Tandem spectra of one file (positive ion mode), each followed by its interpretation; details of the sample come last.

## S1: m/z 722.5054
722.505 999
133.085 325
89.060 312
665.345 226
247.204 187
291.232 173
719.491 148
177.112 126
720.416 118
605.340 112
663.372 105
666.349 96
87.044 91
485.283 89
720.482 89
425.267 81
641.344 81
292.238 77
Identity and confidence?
Ion formula probably C37H72NO12+. Confidence 0.76. Eluted at 6.3 min.
Peak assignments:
  87.044: C4H7O2+
  89.060: C4H9O2+
  133.085: C6H13O3+
  177.112: C8H17O4+
  247.204: C17H27O+
  291.232: C19H31O2+
  292.238: C19H32O2+•
  722.505: precursor

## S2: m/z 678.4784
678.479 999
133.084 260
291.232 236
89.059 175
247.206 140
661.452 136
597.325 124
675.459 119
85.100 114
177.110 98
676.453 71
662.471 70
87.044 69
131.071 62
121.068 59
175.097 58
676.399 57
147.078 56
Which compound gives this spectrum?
Ion C35H68NO11+, likely [M+NH4]+ of C35H64O11; structure open. Eluted at 6.3 min.

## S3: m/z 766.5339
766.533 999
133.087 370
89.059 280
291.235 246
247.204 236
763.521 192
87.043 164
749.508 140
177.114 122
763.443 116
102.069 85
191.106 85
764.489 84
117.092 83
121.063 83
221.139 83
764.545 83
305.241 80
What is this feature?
Ion formula probably C39H76NO13+. This scan alone may not settle the call. Eluted at 6.3 min.

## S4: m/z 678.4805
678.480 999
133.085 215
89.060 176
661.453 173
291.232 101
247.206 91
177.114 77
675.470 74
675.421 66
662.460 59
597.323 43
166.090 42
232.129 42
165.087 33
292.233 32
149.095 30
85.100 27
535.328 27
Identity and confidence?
Composition C35H68NO11+; not identified further. This scan alone may not settle the call. Confidence 0.96. Eluted at 6.3 min.
Peak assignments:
  85.100: C6H13+
  89.060: C4H9O2+
  133.085: C6H13O3+
  149.095: C10H13O+
  177.114: C11H15NO+•
  291.232: C19H31O2+
  678.480: precursor

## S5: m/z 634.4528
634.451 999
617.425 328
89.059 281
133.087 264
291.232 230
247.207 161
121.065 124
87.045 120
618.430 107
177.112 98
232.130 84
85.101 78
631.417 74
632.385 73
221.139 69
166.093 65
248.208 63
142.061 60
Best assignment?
[M+NH4]+ of C33H60O10; best candidate, uncertain: Nonoxynol-9, CCCCCCCCCc1ccc(OCCOCCOCCOCCOCCOCCOCCOCCOCCO)cc1. Class: Phenol ethers. Confidence 0.56. Eluted at 6.3 min.
Structure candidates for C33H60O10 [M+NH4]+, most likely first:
  Nonoxynol-9, CCCCCCCCCc1ccc(OCCOCCOCCOCCOCCOCCOCCOCCOCCO)cc1 0.56
  something else 0.44
Peak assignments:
  85.101: C6H13+
  87.045: C4H7O2+
  89.059: C4H9O2+
  121.065: C8H9O+
  177.112: C8H17O4+
  291.232: C19H31O2+
  617.425: C33H61O10+
  634.451: precursor

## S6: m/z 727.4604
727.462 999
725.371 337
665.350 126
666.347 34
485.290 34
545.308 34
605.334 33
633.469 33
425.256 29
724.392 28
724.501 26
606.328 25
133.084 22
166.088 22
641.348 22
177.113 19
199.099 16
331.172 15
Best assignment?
Composition C37H68NaO12+; not identified further. Another ion of the same compound would help confirm this. Eluted at 6.3 min.

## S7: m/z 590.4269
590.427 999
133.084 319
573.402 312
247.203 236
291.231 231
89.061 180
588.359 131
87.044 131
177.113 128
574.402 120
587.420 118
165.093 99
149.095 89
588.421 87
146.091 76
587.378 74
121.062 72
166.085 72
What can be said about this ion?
Ion formula probably C31H60NO9+. Eluted at 6.3 min.

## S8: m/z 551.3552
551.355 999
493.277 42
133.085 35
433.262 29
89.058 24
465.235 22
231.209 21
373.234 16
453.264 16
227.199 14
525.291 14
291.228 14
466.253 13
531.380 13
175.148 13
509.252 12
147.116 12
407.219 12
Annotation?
Composition C29H52NaO8+; not identified further. Another ion of the same compound would help confirm this. Eluted at 6.4 min.

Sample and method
Source: Homo sapiens
MS platform: maXis
Study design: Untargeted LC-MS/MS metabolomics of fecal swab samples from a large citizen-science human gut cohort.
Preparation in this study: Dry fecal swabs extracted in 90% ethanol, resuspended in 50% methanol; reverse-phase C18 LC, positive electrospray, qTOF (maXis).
Clinical group: unhealthy (not otherwise specified)
Extract: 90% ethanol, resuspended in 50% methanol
Material: feces
Project: AmericanGut3K dataset
Accession: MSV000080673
